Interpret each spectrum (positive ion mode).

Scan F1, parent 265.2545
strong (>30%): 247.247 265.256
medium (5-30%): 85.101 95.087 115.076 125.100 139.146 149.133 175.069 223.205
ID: Low-mass fragments fit 149.133 C11H17+, 85.101 C6H13+. Retention 423 s.

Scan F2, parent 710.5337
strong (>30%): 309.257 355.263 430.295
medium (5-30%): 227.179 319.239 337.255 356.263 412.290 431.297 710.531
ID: Likely formula C44H71NO6 ([M+H]+, ion C44H72NO6+). Likely class: Steroids and steroid derivatives. This scan alone may not settle the call. Retention 506 s.
Assigned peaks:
  710.531 C44H72NO6+ (precursor)
  430.295 C26H40NO4+
  355.263 C24H35O2+
  337.255 C24H33O+
  309.257 C23H33+
  227.179 C17H23+
Possible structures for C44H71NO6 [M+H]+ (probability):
  13% CCCCCC=CCC=CCCCCCCCC(=O)OC1CCC2(C)C(CCC3C2CC(=O)C2(C)C(C(C)CCC(=O)NCC(=O)O)CCC32)C1 (in silico)
  87% not listed

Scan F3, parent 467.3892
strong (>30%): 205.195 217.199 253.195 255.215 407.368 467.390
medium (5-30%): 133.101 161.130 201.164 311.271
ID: Best ion formula, uncertain: C32H51O2+. Retention 509 s.
